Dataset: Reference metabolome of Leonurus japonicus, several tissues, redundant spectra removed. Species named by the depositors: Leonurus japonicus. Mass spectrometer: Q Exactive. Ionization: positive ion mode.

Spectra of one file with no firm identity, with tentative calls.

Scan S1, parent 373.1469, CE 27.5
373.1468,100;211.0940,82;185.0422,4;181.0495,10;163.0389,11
Precursor loses C6H10O5 to 211.0940. Candidate ion formulas, none certain: C15H26NaO9+ (78% of fragment height). If right, neutral C15H26O9, [M+Na]+. Under C15H26NaO9+: fragment formulas: 211.0940 C9H16NaO4+, 185.0422 C6H10NaO5+, 181.0495 C9H9O4+, 163.0389 C9H7O3+.

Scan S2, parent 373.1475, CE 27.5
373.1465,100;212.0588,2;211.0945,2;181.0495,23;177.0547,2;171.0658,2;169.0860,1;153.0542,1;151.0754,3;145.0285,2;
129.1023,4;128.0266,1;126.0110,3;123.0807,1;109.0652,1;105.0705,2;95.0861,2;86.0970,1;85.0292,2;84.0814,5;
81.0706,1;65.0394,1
Fragments with one fitting formula: 171.0658 C8H11O4+, 129.1023 C6H13N2O+, 123.0807 C8H11O+, 109.0652 C7H9O+, 105.0705 C8H9+, 95.0861 C7H11+, 86.0970 C5H12N+, 84.0814 C5H10N+. Commonly read as 84.0814 (lysine or pipecolate immonium), though other structures fit.

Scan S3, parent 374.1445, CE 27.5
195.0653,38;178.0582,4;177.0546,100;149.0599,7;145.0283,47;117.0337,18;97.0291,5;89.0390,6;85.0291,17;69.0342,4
[M+NH4]+ of C16H20O9; a weak lead is COc1cc(C=CC(=O)O)ccc1OC1OC(CO)C(O)C(O)C1O or something close to it. Likely class: Organooxygen compounds. Confidence 0.61.
Peak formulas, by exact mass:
  m/z 195.0653 C10H11O4+ (loss of C6H13NO5)
  m/z 177.0546 C10H9O3+ (loss of C6H15NO6)
  m/z 149.0599 C9H9O2+
  m/z 145.0283 C9H5O2+
  m/z 117.0337 C8H5O+
  m/z 97.0291 C5H5O2+
  m/z 89.0390 C7H5+
  m/z 85.0291 C4H5O2+
  m/z 69.0342 C4H5O+
Candidates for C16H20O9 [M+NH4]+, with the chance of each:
  COc1cc(C=CC(=O)O)ccc1OC1OC(CO)C(O)C(O)C1O, p=0.61
  Feruloyl Hexoside, COc1cc(C=CC(=O)OC2OC(CO)C(O)C(O)C2O)ccc1O, p=0.12
  something else, p=0.27

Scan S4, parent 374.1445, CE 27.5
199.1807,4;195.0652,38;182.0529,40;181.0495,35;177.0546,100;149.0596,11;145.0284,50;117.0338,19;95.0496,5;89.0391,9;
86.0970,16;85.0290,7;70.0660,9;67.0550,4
[M+NH4]+ of C16H20O9; a weak lead is COc1cc(C=CC(=O)O)ccc1OC1OC(CO)C(O)C(O)C1O or something close to it. Likely class: Organooxygen compounds. Confidence 0.57.
Peak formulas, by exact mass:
  m/z 195.0652 C10H11O4+ (loss of C6H13NO5)
  m/z 181.0495 C9H9O4+ (loss of C7H15NO5)
  m/z 177.0546 C10H9O3+ (loss of C6H15NO6)
  m/z 149.0596 C9H9O2+
  m/z 145.0284 C9H5O2+
  m/z 117.0338 C8H5O+
  m/z 95.0496 C6H7O+
  m/z 89.0391 C7H5+
  m/z 85.0290 C4H5O2+
  m/z 67.0550 C5H7+
Candidates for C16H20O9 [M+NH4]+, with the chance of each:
  COc1cc(C=CC(=O)O)ccc1OC1OC(CO)C(O)C(O)C1O, p=0.57
  Feruloyl Hexoside, COc1cc(C=CC(=O)OC2OC(CO)C(O)C(O)C2O)ccc1O, p=0.12
  something else, p=0.31

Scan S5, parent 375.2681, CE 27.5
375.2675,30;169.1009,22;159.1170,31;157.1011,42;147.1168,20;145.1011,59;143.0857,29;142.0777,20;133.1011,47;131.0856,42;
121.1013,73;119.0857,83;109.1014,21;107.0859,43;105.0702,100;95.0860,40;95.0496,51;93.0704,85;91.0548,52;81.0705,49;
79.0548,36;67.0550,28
Best ion formula, uncertain: C27H35O+. Confidence 0.74.
Peak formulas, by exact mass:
  m/z 375.2675 C27H35O+ precursor
  m/z 169.1009 C13H13+
  m/z 159.1170 C12H15+
  m/z 157.1011 C12H13+
  m/z 147.1168 C11H15+
  m/z 145.1011 C11H13+
  m/z 143.0857 C11H11+
  m/z 142.0777 C11H10+•
  m/z 133.1011 C10H13+
  m/z 131.0856 C10H11+
  m/z 121.1013 C9H13+
  m/z 119.0857 C9H11+
  m/z 109.1014 C8H13+
  m/z 107.0859 C8H11+
  m/z 105.0702 C8H9+
  m/z 95.0860 C7H11+
  m/z 95.0496 C6H7O+
  m/z 93.0704 C7H9+
  m/z 91.0548 C7H7+
  m/z 81.0705 C6H9+
  m/z 79.0548 C6H7+
  m/z 67.0550 C5H7+
Candidates, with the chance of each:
  3-hydroxy-10'-apo-alpha-carotenal, CC(C=CC=O)=CC=CC=C(C)C=CC=C(C)C=CC1C(C)=CC(O)CC1(C)C as [M+H-H2O]+, p=0.13
  CC(C=CC=O)=CC=CC=C(C)C=CC=C(C)C=CC1C(C)=CC=CC1(C)C as [M+H]+ (in silico), p=0.09
  something else, p=0.78

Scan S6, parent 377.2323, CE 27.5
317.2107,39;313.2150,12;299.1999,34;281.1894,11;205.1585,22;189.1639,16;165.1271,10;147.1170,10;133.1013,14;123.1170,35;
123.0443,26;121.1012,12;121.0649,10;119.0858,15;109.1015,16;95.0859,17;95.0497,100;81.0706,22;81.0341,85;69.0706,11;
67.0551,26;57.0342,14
C22H33O5+; most likely C22H32O5 as [M+H]+. No structure assigned. Likely class: Prenol lipids. Confidence 0.85.
Peak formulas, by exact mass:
  m/z 317.2107 C20H29O3+ (loss of C2H4O2)
  m/z 205.1585 C14H21O+ (loss of C8H12O4)
  m/z 189.1639 C14H21+ (loss of C8H12O5)
  m/z 165.1271 C11H17O+
  m/z 147.1170 C11H15+
  m/z 133.1013 C10H13+
  m/z 123.1170 C9H15+
  m/z 123.0443 C7H7O2+
  m/z 121.1012 C9H13+
  m/z 121.0649 C8H9O+
  m/z 119.0858 C9H11+
  m/z 109.1015 C8H13+
  m/z 95.0859 C7H11+
  m/z 95.0497 C6H7O+
  m/z 81.0706 C6H9+
  m/z 81.0341 C5H5O+
  m/z 69.0706 C5H9+
  m/z 67.0551 C5H7+
  m/z 57.0342 C3H5O+

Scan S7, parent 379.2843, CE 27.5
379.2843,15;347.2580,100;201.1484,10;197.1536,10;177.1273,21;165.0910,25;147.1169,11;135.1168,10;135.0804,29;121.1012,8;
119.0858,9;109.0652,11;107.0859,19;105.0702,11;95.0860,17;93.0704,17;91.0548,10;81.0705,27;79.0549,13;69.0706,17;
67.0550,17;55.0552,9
C23H39O4+; most likely C23H38O4 as [M+H]+. No structure assigned. Confidence 0.81.
Peak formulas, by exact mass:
  m/z 379.2843 C23H39O4+ precursor
  m/z 347.2580 C22H35O3+ (loss of CH4O)
  m/z 201.1484 C11H21O3+ (loss of C12H18O)
  m/z 197.1536 C12H21O2+ (loss of C11H18O2)
  m/z 177.1273 C12H17O+
  m/z 165.0910 C10H13O2+
  m/z 147.1169 C11H15+
  m/z 135.1168 C10H15+
  m/z 135.0804 C9H11O+
  m/z 121.1012 C9H13+
  m/z 119.0858 C9H11+
  m/z 109.0652 C7H9O+
  m/z 107.0859 C8H11+
  m/z 105.0702 C8H9+
  m/z 95.0860 C7H11+
  m/z 93.0704 C7H9+
  m/z 91.0548 C7H7+
  m/z 81.0705 C6H9+
  m/z 79.0549 C6H7+
  m/z 69.0706 C5H9+
  m/z 67.0550 C5H7+
  m/z 55.0552 C4H7+

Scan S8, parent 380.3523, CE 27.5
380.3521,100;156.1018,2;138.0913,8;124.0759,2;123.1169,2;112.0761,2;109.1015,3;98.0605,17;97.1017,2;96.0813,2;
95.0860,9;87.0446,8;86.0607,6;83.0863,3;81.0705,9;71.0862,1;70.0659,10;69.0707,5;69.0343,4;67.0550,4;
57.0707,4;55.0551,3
C24H46NO2+; most likely C24H45NO2 as [M+H]+. No structure assigned. Confidence 0.83.
Peak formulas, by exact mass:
  m/z 380.3521 C24H46NO2+ precursor
  m/z 156.1018 C8H14NO2+
  m/z 138.0913 C8H12NO+
  m/z 124.0759 C7H10NO+
  m/z 123.1169 C9H15+
  m/z 112.0761 C6H10NO+
  m/z 109.1015 C8H13+
  m/z 98.0605 C5H8NO+
  m/z 97.1017 C7H13+
  m/z 96.0813 C6H10N+
  m/z 95.0860 C7H11+
  m/z 87.0446 C4H7O2+
  m/z 86.0607 C4H8NO+
  m/z 83.0863 C6H11+
  m/z 81.0705 C6H9+
  m/z 71.0862 C5H11+
  m/z 70.0659 C4H8N+
  m/z 69.0707 C5H9+
  m/z 69.0343 C4H5O+
  m/z 67.0550 C5H7+
  m/z 57.0707 C4H9+
  m/z 55.0551 C4H7+

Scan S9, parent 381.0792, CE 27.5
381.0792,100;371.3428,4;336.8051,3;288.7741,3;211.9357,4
Reads as inorganic or metal-containing ion. Confidence 0.65.

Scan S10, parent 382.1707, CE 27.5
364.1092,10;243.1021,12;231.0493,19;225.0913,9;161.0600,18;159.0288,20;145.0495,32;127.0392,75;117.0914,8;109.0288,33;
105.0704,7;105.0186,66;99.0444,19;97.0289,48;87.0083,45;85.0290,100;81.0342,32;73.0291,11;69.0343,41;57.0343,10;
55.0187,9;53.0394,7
C15H28NO10+; most likely C15H24O10 as [M+NH4]+. No structure assigned. Confidence 0.89.
Peak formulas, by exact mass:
  m/z 161.0600 C10H9O2+
  m/z 159.0288 C6H7O5+
  m/z 145.0495 C6H9O4+
  m/z 127.0392 C6H7O3+
  m/z 117.0914 C6H13O2+
  m/z 109.0288 C6H5O2+
  m/z 105.0704 C8H9+
  m/z 105.0186 C3H5O4+
  m/z 99.0444 C5H7O2+
  m/z 97.0289 C5H5O2+
  m/z 87.0083 C3H3O3+
  m/z 85.0290 C4H5O2+
  m/z 81.0342 C5H5O+
  m/z 73.0291 C3H5O2+
  m/z 69.0343 C4H5O+
  m/z 57.0343 C3H5O+
  m/z 55.0187 C3H3O+
  m/z 53.0394 C4H5+
Candidates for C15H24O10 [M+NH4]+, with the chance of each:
  CCCCCC(=O)OC1OC(COC(=O)CC(=O)O)C(O)C(O)C1O (in silico), p=0.20
  something else, p=0.80

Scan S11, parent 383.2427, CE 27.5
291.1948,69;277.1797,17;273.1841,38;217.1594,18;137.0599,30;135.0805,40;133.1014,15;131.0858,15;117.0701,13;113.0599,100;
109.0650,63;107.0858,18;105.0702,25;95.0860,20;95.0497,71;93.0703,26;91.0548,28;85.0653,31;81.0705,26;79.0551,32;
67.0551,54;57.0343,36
C21H35O6+; most likely C21H34O6 as [M+H]+. No structure assigned. Confidence 0.75.
Peak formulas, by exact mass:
  m/z 277.1797 C17H25O3+ (loss of C4H10O3)
  m/z 217.1594 C15H21O+ (loss of C6H14O5)
  m/z 137.0599 C8H9O2+
  m/z 135.0805 C9H11O+
  m/z 133.1014 C10H13+
  m/z 131.0858 C10H11+
  m/z 117.0701 C9H9+
  m/z 113.0599 C6H9O2+
  m/z 109.0650 C7H9O+
  m/z 107.0858 C8H11+
  m/z 105.0702 C8H9+
  m/z 95.0860 C7H11+
  m/z 95.0497 C6H7O+
  m/z 93.0703 C7H9+
  m/z 91.0548 C7H7+
  m/z 85.0653 C5H9O+
  m/z 81.0705 C6H9+
  m/z 79.0551 C6H7+
  m/z 67.0551 C5H7+
  m/z 57.0343 C3H5O+

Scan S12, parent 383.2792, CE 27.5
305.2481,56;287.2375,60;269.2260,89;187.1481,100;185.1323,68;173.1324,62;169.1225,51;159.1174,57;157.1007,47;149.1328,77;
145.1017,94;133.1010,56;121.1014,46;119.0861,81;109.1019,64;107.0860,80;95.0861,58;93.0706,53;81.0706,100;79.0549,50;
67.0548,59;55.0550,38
C22H39O5+; most likely C22H38O5 as [M+H]+. No structure assigned. Confidence 0.84.
Peak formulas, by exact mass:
  m/z 305.2481 C20H33O2+ (loss of C2H6O3)
  m/z 287.2375 C20H31O+ (loss of C2H8O4)
  m/z 269.2260 C20H29+ (loss of C2H10O5)
  m/z 187.1481 C14H19+ (loss of C8H20O5)
  m/z 185.1323 C14H17+ (loss of C8H22O5)
  m/z 173.1324 C13H17+
  m/z 169.1225 C10H17O2+
  m/z 159.1174 C12H15+
  m/z 157.1007 C12H13+
  m/z 149.1328 C11H17+
  m/z 145.1017 C11H13+
  m/z 133.1010 C10H13+
  m/z 121.1014 C9H13+
  m/z 119.0861 C9H11+
  m/z 109.1019 C8H13+
  m/z 107.0860 C8H11+
  m/z 95.0861 C7H11+
  m/z 93.0706 C7H9+
  m/z 81.0706 C6H9+
  m/z 79.0549 C6H7+
  m/z 67.0548 C5H7+
  m/z 55.0550 C4H7+

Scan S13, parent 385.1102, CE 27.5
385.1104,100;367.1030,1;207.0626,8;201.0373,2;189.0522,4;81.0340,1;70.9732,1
C15H22NaO10+; most likely C15H22O10 as [M+Na]+. No structure assigned. Confidence 0.82.
Peak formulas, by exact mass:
  m/z 385.1104 C15H22NaO10+ precursor
  m/z 207.0626 C9H12NaO4+ (loss of C6H10O6)
  m/z 201.0373 C6H10NaO6+ (loss of C9H12O4)
  m/z 189.0522 C9H10NaO3+ (loss of C6H12O7)
  m/z 81.0340 C5H5O+
  m/z 70.9732 NaO3+
Candidates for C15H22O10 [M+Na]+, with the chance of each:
  CC1(O)CC(O)C2(O)C=COC(OC3OC(CO)C(O)C(=O)C3O)C12, p=0.26
  something else, p=0.74

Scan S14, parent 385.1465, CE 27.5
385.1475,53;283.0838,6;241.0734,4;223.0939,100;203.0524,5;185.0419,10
C16H26NaO9+; most likely C16H26O9 as [M+Na]+. No structure assigned. Confidence 0.88.
Peak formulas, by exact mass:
  m/z 385.1475 C16H26NaO9+ precursor
  m/z 223.0939 C10H16NaO4+ (loss of C6H10O5)
  m/z 203.0524 C6H12NaO6+ (loss of C10H14O3)
  m/z 185.0419 C6H10NaO5+

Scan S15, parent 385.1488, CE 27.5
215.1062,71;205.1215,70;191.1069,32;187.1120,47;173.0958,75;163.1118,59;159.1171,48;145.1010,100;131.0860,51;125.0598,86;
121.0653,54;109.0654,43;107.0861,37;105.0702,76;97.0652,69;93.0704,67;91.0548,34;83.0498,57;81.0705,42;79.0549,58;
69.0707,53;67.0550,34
Fragments with one fitting formula: 163.1118 C11H15O+, 159.1171 C12H15+, 145.1010 C11H13+, 131.0860 C10H11+, 125.0598 C7H9O2+, 121.0653 C8H9O+, 109.0654 C7H9O+, 107.0861 C8H11+, 105.0702 C8H9+, 97.0652 C6H9O+, 93.0704 C7H9+, 91.0548 C7H7+, 81.0705 C6H9+. Commonly read as 91.0548 (benzyl or tropylium), though other structures fit. Candidate ion formulas, none certain: C18H25O9+ (71% of fragment height). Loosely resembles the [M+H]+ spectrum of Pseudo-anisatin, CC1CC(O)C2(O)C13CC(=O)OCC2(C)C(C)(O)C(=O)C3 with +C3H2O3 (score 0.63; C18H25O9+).
